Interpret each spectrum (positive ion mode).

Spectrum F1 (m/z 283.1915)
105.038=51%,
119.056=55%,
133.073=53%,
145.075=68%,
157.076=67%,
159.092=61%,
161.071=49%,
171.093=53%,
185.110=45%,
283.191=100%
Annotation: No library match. No confident formula. Small ions: 157.076 C10H9N2+. Retention 6.5 min.

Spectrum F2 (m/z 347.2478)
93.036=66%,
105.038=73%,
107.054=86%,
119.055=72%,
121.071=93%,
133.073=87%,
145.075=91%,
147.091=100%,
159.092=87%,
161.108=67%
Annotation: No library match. No confident formula. Small ions: 161.108 C10H13N2+. Retention 6.6 min.

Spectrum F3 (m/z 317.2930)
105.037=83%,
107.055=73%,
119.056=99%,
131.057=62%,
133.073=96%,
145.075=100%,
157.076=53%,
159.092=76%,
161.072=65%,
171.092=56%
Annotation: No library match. No confident formula. Retention 6.6 min.

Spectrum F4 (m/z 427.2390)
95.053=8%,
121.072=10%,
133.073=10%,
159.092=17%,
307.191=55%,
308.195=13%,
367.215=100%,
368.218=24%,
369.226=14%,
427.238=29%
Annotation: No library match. No confident formula. Retention 5.8 min.

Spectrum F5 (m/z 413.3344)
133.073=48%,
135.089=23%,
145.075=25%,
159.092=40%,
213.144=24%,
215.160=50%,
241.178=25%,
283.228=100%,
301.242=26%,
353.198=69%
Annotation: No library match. No confident formula. Retention 5.7 min.

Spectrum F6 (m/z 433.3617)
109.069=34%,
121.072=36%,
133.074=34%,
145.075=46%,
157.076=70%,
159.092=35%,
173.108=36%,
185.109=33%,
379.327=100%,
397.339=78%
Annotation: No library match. No confident formula. Neutral losses: 2 H2O to 397.339. Small ions: 157.076 C10H9N2+. Retention 6.2 min.

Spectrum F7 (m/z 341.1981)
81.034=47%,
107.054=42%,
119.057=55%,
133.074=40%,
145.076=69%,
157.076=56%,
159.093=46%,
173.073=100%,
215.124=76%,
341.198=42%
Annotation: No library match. No confident formula. Small ions: 157.076 C10H9N2+, 145.076 C9H9N2+, 81.034 C5H5O+. Retention 6.5 min.

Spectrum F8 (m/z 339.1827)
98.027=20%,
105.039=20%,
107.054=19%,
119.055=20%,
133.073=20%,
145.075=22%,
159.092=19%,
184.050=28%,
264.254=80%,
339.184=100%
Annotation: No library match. No confident formula. Retention 6.0 min.

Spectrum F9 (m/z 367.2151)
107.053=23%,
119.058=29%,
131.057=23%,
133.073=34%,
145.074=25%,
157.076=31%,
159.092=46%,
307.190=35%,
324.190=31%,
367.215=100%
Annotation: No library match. No confident formula. Small ions: 157.076 C10H9N2+. Retention 6.4 min.

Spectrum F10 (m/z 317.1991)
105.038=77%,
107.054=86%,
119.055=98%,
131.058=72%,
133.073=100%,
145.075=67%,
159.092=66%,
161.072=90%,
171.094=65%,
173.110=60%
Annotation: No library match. No confident formula. Retention 6.2 min.

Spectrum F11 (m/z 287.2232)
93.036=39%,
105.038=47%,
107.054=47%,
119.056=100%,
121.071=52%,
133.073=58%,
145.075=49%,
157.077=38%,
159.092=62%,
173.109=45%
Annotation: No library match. No confident formula. Retention 6.1 min.

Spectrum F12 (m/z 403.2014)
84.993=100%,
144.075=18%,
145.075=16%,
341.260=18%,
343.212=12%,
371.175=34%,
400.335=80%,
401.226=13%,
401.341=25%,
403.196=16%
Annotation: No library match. No confident formula. Neutral losses: CH4O to 371.175. Retention 5.8 min.

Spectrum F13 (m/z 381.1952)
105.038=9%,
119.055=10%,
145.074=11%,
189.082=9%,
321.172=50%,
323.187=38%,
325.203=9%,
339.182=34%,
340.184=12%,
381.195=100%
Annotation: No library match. No confident formula. Neutral losses: C2H4O2 to 321.172. Retention 5.7 min.

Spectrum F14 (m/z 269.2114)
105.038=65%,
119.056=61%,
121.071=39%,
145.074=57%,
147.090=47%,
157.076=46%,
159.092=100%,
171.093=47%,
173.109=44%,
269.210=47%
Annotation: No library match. No confident formula. Retention 6.0 min.

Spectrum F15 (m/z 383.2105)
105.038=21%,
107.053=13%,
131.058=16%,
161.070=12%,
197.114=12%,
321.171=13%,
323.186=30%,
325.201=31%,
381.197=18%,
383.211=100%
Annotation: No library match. No confident formula. Retention 5.8 min.

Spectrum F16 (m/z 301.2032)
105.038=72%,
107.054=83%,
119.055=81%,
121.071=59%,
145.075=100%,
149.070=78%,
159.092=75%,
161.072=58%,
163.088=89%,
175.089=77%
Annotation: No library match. No confident formula. Retention 6.4 min.

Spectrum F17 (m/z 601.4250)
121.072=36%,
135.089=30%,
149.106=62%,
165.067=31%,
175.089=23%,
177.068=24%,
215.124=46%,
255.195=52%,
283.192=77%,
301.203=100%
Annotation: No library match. No confident formula. Retention 6.5 min.

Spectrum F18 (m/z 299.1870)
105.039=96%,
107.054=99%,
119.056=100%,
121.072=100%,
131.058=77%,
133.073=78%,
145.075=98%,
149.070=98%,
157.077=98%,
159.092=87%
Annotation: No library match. No confident formula. Retention 5.9 min.

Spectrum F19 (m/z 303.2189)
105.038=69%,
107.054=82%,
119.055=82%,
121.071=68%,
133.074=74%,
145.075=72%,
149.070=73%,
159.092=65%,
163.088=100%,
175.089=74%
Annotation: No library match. No confident formula. Retention 6.4 min.

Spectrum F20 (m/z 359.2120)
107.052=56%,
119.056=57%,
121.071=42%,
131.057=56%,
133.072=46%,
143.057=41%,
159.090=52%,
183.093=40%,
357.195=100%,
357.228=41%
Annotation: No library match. No confident formula. Retention 5.8 min.

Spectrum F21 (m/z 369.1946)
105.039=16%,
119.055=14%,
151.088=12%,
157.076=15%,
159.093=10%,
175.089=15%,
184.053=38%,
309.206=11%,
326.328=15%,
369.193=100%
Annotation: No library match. No confident formula. Small ions: 157.076 C10H9N2+. Retention 6.0 min.

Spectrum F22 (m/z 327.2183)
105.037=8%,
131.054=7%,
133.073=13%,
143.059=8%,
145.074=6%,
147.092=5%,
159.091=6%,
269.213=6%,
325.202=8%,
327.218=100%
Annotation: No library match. No confident formula. Retention 6.2 min.

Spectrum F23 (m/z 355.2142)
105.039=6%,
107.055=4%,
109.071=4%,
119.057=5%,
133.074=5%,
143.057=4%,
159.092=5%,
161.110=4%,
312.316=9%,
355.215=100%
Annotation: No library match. No confident formula. Retention 6.0 min.

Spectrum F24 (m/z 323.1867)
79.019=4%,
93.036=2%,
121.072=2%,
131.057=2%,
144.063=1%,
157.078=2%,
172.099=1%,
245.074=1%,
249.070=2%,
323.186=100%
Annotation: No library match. No confident formula. Retention 6.5 min.

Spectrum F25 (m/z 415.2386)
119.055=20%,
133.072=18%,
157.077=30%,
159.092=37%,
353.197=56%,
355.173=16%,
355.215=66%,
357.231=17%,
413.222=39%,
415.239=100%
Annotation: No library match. No confident formula. Retention 5.8 min.

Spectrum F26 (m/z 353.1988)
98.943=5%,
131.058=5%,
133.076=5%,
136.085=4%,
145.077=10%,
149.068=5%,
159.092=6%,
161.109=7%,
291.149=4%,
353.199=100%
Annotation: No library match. No confident formula. Retention 6.5 min.

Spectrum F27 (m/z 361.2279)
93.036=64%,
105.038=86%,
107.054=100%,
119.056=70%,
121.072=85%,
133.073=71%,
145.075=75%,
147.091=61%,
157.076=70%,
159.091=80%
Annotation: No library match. No confident formula. Small ions: 157.076 C10H9N2+. Retention 5.8 min.

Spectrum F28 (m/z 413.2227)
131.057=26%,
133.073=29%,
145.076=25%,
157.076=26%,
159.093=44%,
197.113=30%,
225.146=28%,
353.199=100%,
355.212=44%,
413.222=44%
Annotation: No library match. No confident formula. Small ions: 157.076 C10H9N2+, 145.076 C9H9N2+. Retention 5.8 min.

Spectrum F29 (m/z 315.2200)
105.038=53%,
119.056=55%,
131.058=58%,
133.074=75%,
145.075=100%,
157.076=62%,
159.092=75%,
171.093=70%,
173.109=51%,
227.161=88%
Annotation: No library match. No confident formula. Small ions: 157.076 C10H9N2+. Retention 6.3 min.

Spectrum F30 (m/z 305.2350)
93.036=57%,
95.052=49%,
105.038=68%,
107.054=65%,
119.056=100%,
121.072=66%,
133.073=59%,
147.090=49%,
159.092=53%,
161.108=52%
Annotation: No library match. No confident formula. Small ions: 161.108 C10H13N2+. Retention 6.1 min.

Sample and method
Species: Sarcophyton glaucum
Instrument: maXis
Study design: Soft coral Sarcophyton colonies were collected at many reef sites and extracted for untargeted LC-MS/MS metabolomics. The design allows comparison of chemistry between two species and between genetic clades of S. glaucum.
Material: soft coral tissue, dried
Genotype: clade D
Method: C18 reverse phase, ESI positive, maXis
Extract: dichloromethane-methanol (1:1)
Latitude and longitude as deposited: 7.21 N, 134.38 E
Title: Sarcophyton coral samples from Palau
